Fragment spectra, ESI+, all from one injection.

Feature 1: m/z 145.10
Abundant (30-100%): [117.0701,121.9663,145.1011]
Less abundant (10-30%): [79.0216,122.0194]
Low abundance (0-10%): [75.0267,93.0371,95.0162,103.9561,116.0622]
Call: Small ions: 117.0701 C9H9+. RT = 4.3 min

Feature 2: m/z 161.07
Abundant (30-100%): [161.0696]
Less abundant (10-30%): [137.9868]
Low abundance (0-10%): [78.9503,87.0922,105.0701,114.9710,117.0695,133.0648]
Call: Small ions: 117.0695 C9H9+, 105.0701 C8H9+, 87.0922 C4H11N2+. RT = 4.3 min

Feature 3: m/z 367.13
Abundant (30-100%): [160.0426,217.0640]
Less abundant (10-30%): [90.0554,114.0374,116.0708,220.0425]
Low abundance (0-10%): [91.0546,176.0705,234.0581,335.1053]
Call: Small ions: 116.0708 C5H10NO2+, 91.0546 C7H7+, 90.0554 C3H8NO2+. RT = 4.3 min

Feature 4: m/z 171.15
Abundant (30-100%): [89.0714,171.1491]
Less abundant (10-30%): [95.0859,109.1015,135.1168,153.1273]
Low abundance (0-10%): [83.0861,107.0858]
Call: Small ions: 109.1015 C8H13+, 95.0859 C7H11+, 89.0714 C3H9N2O+, 83.0861 C6H11+. RT = 4.3 min

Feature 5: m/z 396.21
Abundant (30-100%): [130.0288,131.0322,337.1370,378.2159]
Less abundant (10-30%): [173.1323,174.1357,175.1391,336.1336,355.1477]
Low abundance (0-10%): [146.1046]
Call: Small ions: 173.1323 C13H17+. RT = 4.3 min

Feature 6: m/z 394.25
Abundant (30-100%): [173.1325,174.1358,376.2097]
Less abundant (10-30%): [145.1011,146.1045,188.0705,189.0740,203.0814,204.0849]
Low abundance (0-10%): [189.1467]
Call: Small ions: 173.1325 C13H17+, 145.1011 C11H13+. RT = 4.3 min

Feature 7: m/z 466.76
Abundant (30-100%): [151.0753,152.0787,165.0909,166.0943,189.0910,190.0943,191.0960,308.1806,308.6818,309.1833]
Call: Unknown. RT = 4.3 min

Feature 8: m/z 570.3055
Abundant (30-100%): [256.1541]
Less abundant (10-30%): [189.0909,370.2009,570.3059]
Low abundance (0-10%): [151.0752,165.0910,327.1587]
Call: Unknown. RT = 4.3 min

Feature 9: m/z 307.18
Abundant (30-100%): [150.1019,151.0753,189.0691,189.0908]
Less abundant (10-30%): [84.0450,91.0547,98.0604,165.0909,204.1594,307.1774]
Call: Small ions: 98.0604 C5H8NO+, 91.0547 C7H7+, 84.0450 C4H6NO+. RT = 4.3 min

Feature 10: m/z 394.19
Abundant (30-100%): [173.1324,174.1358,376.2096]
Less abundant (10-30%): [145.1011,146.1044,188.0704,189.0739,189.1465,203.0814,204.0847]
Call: Small ions: 173.1324 C13H17+, 145.1011 C11H13+. RT = 4.3 min

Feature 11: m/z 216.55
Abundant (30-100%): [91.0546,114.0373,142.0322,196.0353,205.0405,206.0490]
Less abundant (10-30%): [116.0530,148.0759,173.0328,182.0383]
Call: No confident match or formula. RT = 4.4 min

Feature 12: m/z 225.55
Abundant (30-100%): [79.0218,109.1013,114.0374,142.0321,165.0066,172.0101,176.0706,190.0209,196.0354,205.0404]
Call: No annotation. RT = 4.4 min

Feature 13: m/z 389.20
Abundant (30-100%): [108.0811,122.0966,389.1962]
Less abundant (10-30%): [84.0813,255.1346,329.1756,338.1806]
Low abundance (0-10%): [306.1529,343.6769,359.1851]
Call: Small ions: 122.0966 C8H12N+, 108.0811 C7H10N+, 84.0813 C5H10N+. RT = 4.4 min

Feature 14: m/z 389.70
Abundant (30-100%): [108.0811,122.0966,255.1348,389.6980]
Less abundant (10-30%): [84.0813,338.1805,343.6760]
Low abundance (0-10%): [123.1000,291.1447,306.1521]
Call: Small ions: 122.0966 C8H12N+, 108.0811 C7H10N+, 84.0813 C5H10N+. RT = 4.4 min

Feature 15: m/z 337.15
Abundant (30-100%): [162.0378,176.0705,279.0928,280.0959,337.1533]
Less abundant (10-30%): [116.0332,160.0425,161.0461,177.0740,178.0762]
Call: Not annotated. RT = 4.4 min

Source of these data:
Acquired on: Q Exactive
Dose: 10 uM
Material: mixture of 137 standard compounds
Method: Q Exactive
Run type: standard
Study: 137 Standarts QE No Background
Tags: Calibration Curve, 137 Standards
MassIVE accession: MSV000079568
